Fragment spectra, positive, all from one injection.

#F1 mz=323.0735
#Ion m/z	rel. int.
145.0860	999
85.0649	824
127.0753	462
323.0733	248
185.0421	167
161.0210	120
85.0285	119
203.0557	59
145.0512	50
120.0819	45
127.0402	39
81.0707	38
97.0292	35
[M+Na]+ of C13H16O8; a weak lead is Benzoic acid + 1O, O-Hex, O=C(O)c1ccccc1OC1OC(CO)C(O)C(O)C1O or something close to it. Class: Organooxygen compounds. Eluted at 1.5 min.
Peak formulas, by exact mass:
m/z 323.0733 C13H16NaO8+ precursor
m/z 203.0557 C8H11O6+
m/z 185.0421 C6H10NaO5+
m/z 161.0210 C7H6NaO3+
m/z 145.0860 C7H13O3+
m/z 127.0753 C7H11O2+
m/z 85.0649 C5H9O+
m/z 85.0285 C4H5O2+

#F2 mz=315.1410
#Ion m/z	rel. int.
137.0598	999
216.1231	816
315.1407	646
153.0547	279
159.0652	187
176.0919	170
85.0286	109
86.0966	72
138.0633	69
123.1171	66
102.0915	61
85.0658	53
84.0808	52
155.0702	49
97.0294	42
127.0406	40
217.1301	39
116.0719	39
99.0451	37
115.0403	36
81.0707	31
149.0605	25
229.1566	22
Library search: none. No confident formula. Low-mass fragments fit 123.1171 C9H15+, 102.0915 C5H12NO+, 86.0966 C5H12N+, 85.0286 C4H5O2+, 84.0808 C5H10N+. Eluted at 1.5 min.

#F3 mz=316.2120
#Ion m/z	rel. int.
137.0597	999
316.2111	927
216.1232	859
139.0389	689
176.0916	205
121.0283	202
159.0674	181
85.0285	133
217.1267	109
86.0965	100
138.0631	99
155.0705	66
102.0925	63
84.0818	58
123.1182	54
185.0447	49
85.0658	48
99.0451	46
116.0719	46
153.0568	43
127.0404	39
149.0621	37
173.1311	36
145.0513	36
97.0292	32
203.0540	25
[M+H]+ of C16H29NO5; best candidate, uncertain: COC(=O)CCC(=O)OCCN1C(C)(C)CC(O)CC1(C)C. Eluted at 1.5 min.
Structure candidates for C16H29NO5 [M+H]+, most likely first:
0.59 COC(=O)CCC(=O)OCCN1C(C)(C)CC(O)CC1(C)C
0.10 C=C(CC(=O)OC)OOCCN1C(C)(C)CC(O)CC1(C)C
0.31 none of these
Peak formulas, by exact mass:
m/z 316.2111 C16H30NO5+ precursor
m/z 216.1232 C10H18NO4+
m/z 176.0916 C7H14NO4+
m/z 159.0674 C10H9NO+•
m/z 155.0705 C8H11O3+
m/z 139.0389 C7H7O3+
m/z 137.0597 C8H9O2+
m/z 121.0283 C7H5O2+
m/z 86.0965 C5H12N+
m/z 85.0658 C5H9O+
m/z 85.0285 C4H5O2+

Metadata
Organism or sample type: Zea mays with Bacillus subtilis
MS platform: Q-Exactive
Preparation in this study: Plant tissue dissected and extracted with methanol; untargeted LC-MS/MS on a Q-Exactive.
Sample: treatment: Bacillus subtilis inoculation; material: corn plant tissue; extract: methanol
Project: Corn-Bacillus Interaction V
